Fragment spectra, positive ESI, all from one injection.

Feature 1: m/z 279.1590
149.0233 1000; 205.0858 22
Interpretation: [M+H]+ of C16H22O4; a weak lead is Dibutyl phthalate, CCCCOC(=O)c1ccccc1C(=O)OCCCC or something close to it. Class: Benzene and substituted derivatives. (p = 0.57). Elutes at 735 s. CE 30.
Peaks:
149.0233 C8H5O3+ loss of C8H18O
Possible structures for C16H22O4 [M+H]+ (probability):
Dibutyl phthalate, CCCCOC(=O)c1ccccc1C(=O)OCCCC 0.44
Diisobutyl phthalate, CC(C)COC(=O)c1ccccc1C(=O)OCC(C)C 0.06
Octyl hydrogen phthalate, CCCCCCCCOC(=O)c1ccccc1C(=O)O 0.05
not listed 0.45

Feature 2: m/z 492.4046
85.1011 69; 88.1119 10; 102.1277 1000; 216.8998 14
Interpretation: Tentative composition C30H54NO4+. (p = 0.64). Elutes at 736 s. CE 30.
Peaks:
85.1011 C6H13+
102.1277 C6H16N+

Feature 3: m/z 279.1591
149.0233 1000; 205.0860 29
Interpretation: [M+H]+ of C16H22O4; a weak lead is Dibutyl phthalate, CCCCOC(=O)c1ccccc1C(=O)OCCCC or something close to it. Class: Benzene and substituted derivatives. (p = 0.57). Elutes at 738 s. CE 30.
Peaks:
149.0233 C8H5O3+ loss of C8H18O
Possible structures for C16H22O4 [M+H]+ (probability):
Dibutyl phthalate, CCCCOC(=O)c1ccccc1C(=O)OCCCC 0.44
Diisobutyl phthalate, CC(C)COC(=O)c1ccccc1C(=O)OCC(C)C 0.04
Butyl isobutyl phthalate, CCCCOC(=O)c1ccccc1C(=O)OCC(C)C 0.04
Octyl hydrogen phthalate, CCCCCCCCOC(=O)c1ccccc1C(=O)O 0.04
not listed 0.44

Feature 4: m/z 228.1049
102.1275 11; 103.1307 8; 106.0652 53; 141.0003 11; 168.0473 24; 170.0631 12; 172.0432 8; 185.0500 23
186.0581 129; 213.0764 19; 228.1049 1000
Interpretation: Precursor loses C3H6 to 186.0581. Ranked ion formulas (unconfirmed): C11H18NO2S+, score 0.80. Top candidate: [M+H]+ of C11H17NO2S. Under C11H18NO2S+: fragment formulas: 186.0581 C8H12NO2S+, 172.0432 C7H10NO2S+, 170.0631 C8H12NOS+, 168.0473 C8H10NOS+, 141.0003 C6H5O2S+, 106.0652 C7H8N+. Elutes at 738 s. CE 30.

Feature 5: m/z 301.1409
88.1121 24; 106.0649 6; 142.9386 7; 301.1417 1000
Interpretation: The ion is C16H22NaO4+. This ion alone may not settle the call. Elutes at 738 s. CE 30.

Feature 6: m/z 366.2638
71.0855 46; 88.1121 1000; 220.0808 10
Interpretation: Tentative composition C21H36NO4+. (p = 0.90). Elutes at 734 s. CE 30.
Peaks:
71.0855 C5H11+
88.1121 C5H14N+

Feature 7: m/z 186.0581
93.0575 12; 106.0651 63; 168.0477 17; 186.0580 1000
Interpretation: Tentative composition C8H12NO2S+. The call may need more than this one scan. (p = 0.81). Elutes at 740 s. CE 30.
Peaks:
93.0575 C6H7N+•
106.0651 C7H8N+ loss of CH4O2S
168.0477 C8H10NOS+ loss of H2O
186.0580 C8H12NO2S+ (precursor)

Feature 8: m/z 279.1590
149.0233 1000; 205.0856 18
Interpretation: [M+H]+ of C16H22O4; a weak lead is Dibutyl phthalate, CCCCOC(=O)c1ccccc1C(=O)OCCCC or something close to it. Class: Benzene and substituted derivatives. (p = 0.57). Elutes at 740 s. CE 30.
Peaks:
149.0233 C8H5O3+ loss of C8H18O
Possible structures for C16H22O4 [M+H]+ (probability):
Dibutyl phthalate, CCCCOC(=O)c1ccccc1C(=O)OCCCC 0.44
Diisobutyl phthalate, CC(C)COC(=O)c1ccccc1C(=O)OCC(C)C 0.05
Octyl hydrogen phthalate, CCCCCCCCOC(=O)c1ccccc1C(=O)O 0.05
not listed 0.46

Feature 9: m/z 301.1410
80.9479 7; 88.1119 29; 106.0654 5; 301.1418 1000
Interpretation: The ion is C16H22NaO4+. This ion alone may not settle the call. Elutes at 736 s. CE 30.

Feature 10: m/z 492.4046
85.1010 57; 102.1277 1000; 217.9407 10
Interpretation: Tentative composition C30H54NO4+. (p = 0.72). Elutes at 738 s. CE 30.
Peaks:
85.1010 C6H13+
102.1277 C6H16N+

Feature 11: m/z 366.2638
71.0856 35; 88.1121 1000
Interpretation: Tentative composition C21H36NO4+. (p = 0.74). Elutes at 739 s. CE 30.
Peaks:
88.1121 C5H14N+

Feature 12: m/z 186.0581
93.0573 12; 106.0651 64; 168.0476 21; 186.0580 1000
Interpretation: Tentative composition C8H12NO2S+. The call may need more than this one scan. (p = 0.82). Elutes at 737 s. CE 30.
Peaks:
93.0573 C6H7N+•
106.0651 C7H8N+ loss of CH4O2S
168.0476 C8H10NOS+ loss of H2O
186.0580 C8H12NO2S+ (precursor)

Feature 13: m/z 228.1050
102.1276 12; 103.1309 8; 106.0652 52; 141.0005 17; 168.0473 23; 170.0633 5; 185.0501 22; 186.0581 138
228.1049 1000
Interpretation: Precursor loses C3H6 to 186.0581. Ranked ion formulas (unconfirmed): C11H18NO2S+, score 0.86. Top candidate: [M+H]+ of C11H17NO2S. Under C11H18NO2S+: fragments: 186.0581 C8H12NO2S+, 168.0473 C8H10NOS+, 141.0005 C6H5O2S+, 106.0652 C7H8N+. Elutes at 736 s. CE 30.

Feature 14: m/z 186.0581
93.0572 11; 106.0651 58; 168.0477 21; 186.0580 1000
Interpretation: Tentative composition C8H12NO2S+. The call may need more than this one scan. (p = 0.81). Elutes at 734 s. CE 30.
Peaks:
93.0572 C6H7N+•
106.0651 C7H8N+ loss of CH4O2S
168.0477 C8H10NOS+ loss of H2O
186.0580 C8H12NO2S+ (precursor)

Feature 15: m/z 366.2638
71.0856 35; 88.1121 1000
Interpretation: Tentative composition C21H36NO4+. (p = 0.74). Elutes at 737 s. CE 30.
Peaks:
88.1121 C5H14N+

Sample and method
Organism or sample type: Homo sapiens
Mass spectrometer: Thermo Q Exactive HF hybrid Orbitrap
Sample: genotype: HADHA mutant; treatment: fatty acid supplementation; mass range: lowmz; time: 6 days; material: iPSC-derived cardiomyocytes; method: reversed phase C18, positive mode
Data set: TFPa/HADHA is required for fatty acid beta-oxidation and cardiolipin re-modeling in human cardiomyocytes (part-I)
